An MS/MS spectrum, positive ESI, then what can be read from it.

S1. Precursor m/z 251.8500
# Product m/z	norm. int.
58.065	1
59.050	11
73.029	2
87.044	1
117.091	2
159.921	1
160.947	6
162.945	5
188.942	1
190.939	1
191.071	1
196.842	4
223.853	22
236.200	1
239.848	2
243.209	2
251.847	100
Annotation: No confident match or formula. RT 2.1 min.

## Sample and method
Source given for the study: environmental samples
Mass spectrometer: Q Exactive
Preparation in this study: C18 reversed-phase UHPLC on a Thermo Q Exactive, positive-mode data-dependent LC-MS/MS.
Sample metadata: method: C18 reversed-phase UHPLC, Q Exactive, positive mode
Title: EMP 500 Metabolomics
